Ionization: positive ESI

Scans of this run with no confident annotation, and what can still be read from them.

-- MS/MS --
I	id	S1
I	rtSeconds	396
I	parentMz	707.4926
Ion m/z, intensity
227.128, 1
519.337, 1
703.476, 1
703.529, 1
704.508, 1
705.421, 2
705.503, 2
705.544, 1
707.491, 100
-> Ion formula probably C35H72NaO12+. This ion alone may not settle the call.

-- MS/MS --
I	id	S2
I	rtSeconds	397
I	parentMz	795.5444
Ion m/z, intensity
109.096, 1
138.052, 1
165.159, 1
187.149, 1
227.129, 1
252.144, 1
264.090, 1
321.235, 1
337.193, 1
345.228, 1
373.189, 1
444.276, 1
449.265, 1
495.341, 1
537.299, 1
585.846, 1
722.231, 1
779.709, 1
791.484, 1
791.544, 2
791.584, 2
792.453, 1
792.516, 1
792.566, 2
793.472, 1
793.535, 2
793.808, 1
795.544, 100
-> Ion formula probably C39H80NaO14+. This ion alone may not settle the call.

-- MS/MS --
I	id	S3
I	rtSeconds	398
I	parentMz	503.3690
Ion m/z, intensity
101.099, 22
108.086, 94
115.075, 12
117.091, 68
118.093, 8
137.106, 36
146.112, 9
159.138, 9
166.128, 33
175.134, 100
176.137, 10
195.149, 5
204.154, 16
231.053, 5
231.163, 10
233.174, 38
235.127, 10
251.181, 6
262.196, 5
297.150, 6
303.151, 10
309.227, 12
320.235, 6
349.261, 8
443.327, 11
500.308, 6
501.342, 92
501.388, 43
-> By mass alone: 159.138 C9H19O2+, 117.091 C6H13O2+. No formula scored well. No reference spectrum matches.

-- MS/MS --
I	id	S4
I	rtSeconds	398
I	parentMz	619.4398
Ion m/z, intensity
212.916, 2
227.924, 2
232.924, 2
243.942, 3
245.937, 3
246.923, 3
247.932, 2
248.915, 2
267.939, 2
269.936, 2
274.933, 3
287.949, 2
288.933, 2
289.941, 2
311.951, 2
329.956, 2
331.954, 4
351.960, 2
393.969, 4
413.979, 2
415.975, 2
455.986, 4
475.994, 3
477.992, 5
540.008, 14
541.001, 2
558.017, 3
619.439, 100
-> Ion formula C31H64NaO10+; adduct and structure open. This ion alone may not settle the call.

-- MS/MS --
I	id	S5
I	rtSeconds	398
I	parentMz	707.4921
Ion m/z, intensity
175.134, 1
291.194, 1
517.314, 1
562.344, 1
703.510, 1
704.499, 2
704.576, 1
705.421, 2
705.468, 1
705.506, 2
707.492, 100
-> Ion formula probably C35H72NaO12+. This ion alone may not settle the call.

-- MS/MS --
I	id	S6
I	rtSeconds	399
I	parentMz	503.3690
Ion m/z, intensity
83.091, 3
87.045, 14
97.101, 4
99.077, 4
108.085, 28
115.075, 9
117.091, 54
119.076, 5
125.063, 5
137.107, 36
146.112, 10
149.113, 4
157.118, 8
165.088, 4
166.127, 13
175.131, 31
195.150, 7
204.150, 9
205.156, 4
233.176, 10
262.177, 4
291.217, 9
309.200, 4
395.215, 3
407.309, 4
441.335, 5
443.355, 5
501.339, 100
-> By mass alone: 137.107 C8H13N2+, 117.091 C6H13O2+. No formula scored well. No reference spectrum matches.

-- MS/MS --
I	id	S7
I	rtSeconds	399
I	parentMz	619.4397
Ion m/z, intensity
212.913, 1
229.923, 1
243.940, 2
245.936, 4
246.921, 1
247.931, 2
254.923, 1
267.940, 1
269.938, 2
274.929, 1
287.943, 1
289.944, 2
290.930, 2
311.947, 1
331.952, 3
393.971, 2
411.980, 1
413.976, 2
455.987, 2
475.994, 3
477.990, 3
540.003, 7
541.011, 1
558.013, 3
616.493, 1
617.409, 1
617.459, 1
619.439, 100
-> Ion formula C31H64NaO10+; adduct and structure open. This ion alone may not settle the call.

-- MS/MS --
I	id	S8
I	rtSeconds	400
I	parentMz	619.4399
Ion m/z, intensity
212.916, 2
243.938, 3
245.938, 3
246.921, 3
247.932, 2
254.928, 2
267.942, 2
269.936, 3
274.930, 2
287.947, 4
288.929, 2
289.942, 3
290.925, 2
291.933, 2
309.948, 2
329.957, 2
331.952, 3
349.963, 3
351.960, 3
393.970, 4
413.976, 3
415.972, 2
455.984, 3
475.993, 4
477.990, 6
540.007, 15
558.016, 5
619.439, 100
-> Ion formula probably C31H64NaO10+. This ion alone may not settle the call.

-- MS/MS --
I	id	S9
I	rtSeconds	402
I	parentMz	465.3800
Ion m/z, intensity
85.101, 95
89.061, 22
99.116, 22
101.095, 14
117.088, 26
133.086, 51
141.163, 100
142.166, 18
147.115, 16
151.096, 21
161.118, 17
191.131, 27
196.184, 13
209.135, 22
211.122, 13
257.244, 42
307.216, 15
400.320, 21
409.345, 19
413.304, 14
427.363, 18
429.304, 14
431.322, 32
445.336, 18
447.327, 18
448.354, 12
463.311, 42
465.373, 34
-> Ion formula probably C25H53O7+. A better scan would help confirm this.

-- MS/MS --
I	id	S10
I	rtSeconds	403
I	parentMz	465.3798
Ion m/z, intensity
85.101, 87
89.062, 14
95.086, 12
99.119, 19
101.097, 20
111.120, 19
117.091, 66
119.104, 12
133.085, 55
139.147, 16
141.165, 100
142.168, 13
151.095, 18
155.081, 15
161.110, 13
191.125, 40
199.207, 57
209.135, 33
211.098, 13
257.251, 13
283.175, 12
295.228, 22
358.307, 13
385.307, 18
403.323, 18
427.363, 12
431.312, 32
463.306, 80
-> Ion formula probably C25H53O7+. A better scan would help confirm this.

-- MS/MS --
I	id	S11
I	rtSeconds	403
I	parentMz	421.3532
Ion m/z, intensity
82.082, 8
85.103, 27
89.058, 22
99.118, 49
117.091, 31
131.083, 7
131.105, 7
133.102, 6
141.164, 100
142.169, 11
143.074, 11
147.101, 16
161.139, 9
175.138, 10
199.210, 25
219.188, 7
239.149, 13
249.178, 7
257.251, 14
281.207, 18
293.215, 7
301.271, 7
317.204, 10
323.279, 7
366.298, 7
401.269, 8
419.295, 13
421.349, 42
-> Ion formula probably C23H49O6+. A better scan would help confirm this.

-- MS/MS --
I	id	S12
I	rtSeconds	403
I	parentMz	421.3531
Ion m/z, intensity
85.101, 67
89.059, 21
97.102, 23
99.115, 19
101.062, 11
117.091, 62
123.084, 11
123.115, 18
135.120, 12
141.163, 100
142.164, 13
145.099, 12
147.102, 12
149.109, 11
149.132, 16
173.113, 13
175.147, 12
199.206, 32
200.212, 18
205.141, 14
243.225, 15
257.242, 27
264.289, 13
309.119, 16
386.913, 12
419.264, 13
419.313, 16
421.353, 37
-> C23H49O6+; most likely C23H48O6 as [M+H]+. No structure assigned. A better scan would help confirm this.
Assigned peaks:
  85.101 C6H13+
  97.102 C7H13+
  117.091 C6H13O2+
  141.163 C10H21+
  147.102 C7H15O3+
  149.132 C11H17+
  175.147 C13H19+
  199.206 C13H27O+
  421.353 precursor

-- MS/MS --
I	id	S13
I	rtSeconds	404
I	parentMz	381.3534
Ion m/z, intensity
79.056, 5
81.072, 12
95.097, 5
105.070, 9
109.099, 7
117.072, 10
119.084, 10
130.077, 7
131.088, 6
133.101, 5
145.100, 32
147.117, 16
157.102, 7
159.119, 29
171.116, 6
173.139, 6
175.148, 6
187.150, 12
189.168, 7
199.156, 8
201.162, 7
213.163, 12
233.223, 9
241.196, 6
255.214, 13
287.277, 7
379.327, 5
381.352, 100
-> Ion formula probably C28H45+. A better scan would help confirm this.

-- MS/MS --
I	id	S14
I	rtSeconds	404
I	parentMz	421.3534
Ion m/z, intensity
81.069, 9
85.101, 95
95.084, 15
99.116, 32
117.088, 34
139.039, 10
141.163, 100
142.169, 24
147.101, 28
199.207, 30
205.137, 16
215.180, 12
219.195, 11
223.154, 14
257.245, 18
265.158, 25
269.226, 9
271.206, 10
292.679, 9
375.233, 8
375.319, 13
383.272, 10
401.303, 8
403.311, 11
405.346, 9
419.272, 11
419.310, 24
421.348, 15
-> C23H49O6+; most likely C23H48O6 as [M+H]+. No structure assigned. A better scan would help confirm this.
Assigned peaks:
  85.101 C6H13+
  95.084 C7H11+
  99.116 C7H15+
  141.163 C10H21+
  147.101 C7H15O3+
  219.195 C12H27O3+
  223.154 C10H23O5+
  421.348 precursor

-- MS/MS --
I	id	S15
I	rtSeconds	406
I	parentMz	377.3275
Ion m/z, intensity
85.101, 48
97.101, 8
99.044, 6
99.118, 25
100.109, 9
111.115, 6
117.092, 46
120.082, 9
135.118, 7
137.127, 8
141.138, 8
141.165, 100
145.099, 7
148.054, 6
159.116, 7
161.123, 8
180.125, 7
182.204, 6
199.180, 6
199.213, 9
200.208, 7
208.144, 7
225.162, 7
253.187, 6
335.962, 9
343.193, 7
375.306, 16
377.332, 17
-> Ion formula probably C21H45O5+. A better scan would help confirm this.
